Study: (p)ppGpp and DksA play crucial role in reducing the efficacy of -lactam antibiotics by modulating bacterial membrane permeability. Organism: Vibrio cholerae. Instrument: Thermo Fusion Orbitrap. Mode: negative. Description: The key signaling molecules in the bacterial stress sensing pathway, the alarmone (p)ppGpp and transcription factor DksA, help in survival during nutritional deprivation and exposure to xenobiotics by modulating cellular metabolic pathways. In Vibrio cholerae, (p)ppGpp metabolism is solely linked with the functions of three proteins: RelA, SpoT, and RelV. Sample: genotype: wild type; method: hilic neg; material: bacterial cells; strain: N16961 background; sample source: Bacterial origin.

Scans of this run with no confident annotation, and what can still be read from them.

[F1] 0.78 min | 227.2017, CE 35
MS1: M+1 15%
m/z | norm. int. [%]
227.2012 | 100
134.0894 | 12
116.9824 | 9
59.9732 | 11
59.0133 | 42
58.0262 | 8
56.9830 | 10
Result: Ion formula C14H27O2-; adduct and structure open.

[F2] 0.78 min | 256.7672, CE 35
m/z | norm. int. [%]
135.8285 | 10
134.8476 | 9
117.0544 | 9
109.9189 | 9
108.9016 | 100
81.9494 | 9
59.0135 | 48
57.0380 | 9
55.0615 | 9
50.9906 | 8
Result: Likely inorganic or metal-containing ion. A better scan would help confirm this. The spectrum may be mixed.

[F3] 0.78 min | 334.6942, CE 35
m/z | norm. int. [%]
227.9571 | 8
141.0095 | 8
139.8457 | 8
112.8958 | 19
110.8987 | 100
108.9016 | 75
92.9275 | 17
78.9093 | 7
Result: Likely inorganic or metal-containing ion.

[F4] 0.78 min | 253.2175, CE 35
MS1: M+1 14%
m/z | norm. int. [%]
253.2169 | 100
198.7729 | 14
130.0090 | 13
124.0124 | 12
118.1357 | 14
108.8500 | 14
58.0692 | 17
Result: Tentative composition C16H29O2-.

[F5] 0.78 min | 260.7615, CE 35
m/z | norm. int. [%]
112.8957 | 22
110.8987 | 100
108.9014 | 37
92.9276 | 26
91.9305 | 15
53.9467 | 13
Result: Likely inorganic or metal-containing ion. A better scan would help confirm this.

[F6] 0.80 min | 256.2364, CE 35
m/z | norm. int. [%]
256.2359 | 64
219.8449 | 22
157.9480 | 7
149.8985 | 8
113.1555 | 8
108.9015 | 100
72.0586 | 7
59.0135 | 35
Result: Ion formula C16H31O2-; adduct and structure open. The selected precursor is its M+1 isotope peak. The spectrum may be mixed.

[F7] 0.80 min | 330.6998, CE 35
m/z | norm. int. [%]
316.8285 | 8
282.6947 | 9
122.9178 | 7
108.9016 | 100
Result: Likely inorganic or metal-containing ion.

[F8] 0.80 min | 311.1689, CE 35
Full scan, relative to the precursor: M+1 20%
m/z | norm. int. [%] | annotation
311.1683 | 100 | C17H27O3S- precursor
275.2350 | 5 | 
222.2385 | 6 | 
183.0115 | 50 | C8H7O3S-
142.9745 | 8 | 
140.1233 | 6 | 
114.1369 | 5 | 
Result: Tentative composition C17H27O3S-.
Possible structures for C17H28O3S [M-H]- (probability): C11-LAS, CCCCCCC(CCCC)c1ccc(S(=O)(=O)O)cc1: 0.13 | 4-undecan-3-ylbenzenesulfonic acid, CCCCCCCCC(CC)c1ccc(S(=O)(=O)O)cc1: 0.04 | something else: 0.83

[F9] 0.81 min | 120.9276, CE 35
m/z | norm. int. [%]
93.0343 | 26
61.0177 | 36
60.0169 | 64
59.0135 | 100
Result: Formula: undetermined. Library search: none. The spectrum may be mixed.

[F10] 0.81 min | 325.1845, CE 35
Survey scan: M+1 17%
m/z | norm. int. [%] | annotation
325.1839 | 100 | C18H29O3S- precursor
313.0547 | 6 | 
243.7276 | 7 | 
240.0388 | 6 | 
184.0195 | 7 | C8H8O3S-•
183.0117 | 32 | C8H7O3S-
142.9747 | 8 | 
134.0466 | 7 | 
89.8888 | 6 | 
59.0135 | 9 | C2H3O2-
Result: Tentatively 4-dodecan-6-ylbenzenesulfonic acid, CCCCCCC(CCCCC)c1ccc(S(=O)(=O)O)cc1 or a related isomer (C18H30O3S, [M-H]-). Class: Benzene and substituted derivatives. A better scan would help confirm this.
Possible structures for C18H30O3S [M-H]- (probability): 4-dodecan-3-ylbenzenesulfonic acid, CCCCCCCCCC(CC)c1ccc(S(=O)(=O)O)cc1: 0.30 | 4-dodecan-2-ylbenzenesulfonic acid, CCCCCCCCCCC(C)c1ccc(S(=O)(=O)O)cc1: 0.08 | 4-dodecan-6-ylbenzenesulfonic acid, CCCCCCC(CCCCC)c1ccc(S(=O)(=O)O)cc1: 0.03 | 4-(4,6,8-trimethylnonan-3-yl)benzenesulfonic acid, CCC(c1ccc(S(=O)(=O)O)cc1)C(C)CC(C)CC(C)C: 0.03 | something else: 0.56

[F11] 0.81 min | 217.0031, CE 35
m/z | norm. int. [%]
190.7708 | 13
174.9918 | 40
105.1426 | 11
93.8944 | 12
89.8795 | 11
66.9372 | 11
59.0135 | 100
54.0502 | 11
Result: Neutral losses: C2H2O to 174.9918. Formula: undetermined. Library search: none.

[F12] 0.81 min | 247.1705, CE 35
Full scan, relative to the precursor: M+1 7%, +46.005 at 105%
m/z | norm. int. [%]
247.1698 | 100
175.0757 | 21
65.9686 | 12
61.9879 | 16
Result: Tentative composition C16H23O2-.

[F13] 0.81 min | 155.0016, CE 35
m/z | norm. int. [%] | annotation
76.9695 | 4 | 
59.0135 | 100 | C2H3O2-
Result: Tentative composition C3H7O5S-. This spectrum alone may not be enough to confirm it.
Possible structures for C3H8O5S [M-H]- (probability): LLQ, O=S(=O)(O)CC(O)CO: 0.39 | something else: 0.61

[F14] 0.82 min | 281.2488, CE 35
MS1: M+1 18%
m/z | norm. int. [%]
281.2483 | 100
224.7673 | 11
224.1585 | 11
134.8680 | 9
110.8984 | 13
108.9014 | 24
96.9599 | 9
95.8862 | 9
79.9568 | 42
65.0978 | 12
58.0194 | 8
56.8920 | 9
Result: Tentative composition C18H33O2-. A better scan would help confirm this. Much of the strong signal is not assigned to this ion.

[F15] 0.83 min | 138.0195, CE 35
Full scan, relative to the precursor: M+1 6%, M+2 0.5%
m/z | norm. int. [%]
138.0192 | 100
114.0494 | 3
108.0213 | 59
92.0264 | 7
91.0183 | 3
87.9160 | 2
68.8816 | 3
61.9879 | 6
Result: Likely formula C6H5NO3 ([M-H]-, ion C6H4NO3-).

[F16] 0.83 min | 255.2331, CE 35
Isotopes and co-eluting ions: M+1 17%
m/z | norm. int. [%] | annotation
255.2326 | 100 | C16H31O2- precursor
219.8449 | 9 | 
216.8690 | 2 | 
168.9549 | 2 | 
135.9184 | 3 | 
127.1442 | 2 | 
63.0406 | 2 | 
59.0135 | 46 | C2H3O2-
Result: Likely formula C16H32O2 ([M-H]-, ion C16H31O2-).
Possible structures for C16H32O2 [M-H]- (probability): Tetradecyl acetate, CCCCCCCCCCCCCCOC(C)=O: 0.09 | tetradecan-2-yl acetate, CCCCCCCCCCCCC(C)OC(C)=O: 0.04 | something else: 0.87

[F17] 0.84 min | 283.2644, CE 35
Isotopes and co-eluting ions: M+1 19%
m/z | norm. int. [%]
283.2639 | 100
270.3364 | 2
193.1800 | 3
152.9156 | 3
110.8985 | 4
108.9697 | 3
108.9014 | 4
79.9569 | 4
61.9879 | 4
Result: Tentative composition C18H35O2-.

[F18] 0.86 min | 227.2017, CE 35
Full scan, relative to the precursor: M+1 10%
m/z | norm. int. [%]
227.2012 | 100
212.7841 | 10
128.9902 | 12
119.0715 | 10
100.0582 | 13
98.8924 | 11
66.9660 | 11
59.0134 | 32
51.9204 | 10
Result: Ion formula C14H27O2-; adduct and structure open.

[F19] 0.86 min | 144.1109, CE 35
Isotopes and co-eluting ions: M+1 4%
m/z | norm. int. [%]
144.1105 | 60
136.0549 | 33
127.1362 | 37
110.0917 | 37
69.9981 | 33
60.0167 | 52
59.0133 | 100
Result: Tentative composition C8H15O2-. The selected precursor is its M+1 isotope peak.

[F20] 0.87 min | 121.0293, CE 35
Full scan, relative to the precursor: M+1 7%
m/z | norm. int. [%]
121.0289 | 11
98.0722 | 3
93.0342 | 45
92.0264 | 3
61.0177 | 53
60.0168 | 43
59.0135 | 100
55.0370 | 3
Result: Ion formula C7H5O2-; adduct and structure open. Possibly formed in the source.

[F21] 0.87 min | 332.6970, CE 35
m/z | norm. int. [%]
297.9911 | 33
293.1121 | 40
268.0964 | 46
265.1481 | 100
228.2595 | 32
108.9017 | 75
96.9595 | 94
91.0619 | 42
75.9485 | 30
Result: Likely inorganic or metal-containing ion. A better scan would help confirm this.

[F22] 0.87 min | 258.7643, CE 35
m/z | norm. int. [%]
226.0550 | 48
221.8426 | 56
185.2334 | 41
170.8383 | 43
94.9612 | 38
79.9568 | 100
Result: Likely inorganic or metal-containing ion.

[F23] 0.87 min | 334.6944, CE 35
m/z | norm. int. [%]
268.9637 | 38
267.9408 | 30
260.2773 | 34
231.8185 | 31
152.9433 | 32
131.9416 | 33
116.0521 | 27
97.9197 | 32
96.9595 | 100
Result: Likely inorganic or metal-containing ion.

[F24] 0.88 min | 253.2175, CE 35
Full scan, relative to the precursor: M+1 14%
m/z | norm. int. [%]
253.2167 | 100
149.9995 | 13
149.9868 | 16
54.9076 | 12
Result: Tentative composition C16H29O2-.

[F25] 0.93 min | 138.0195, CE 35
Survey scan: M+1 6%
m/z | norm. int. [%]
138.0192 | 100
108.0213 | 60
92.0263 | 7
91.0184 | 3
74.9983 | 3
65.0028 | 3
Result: Likely formula C6H5NO3 ([M-H]-, ion C6H4NO3-).
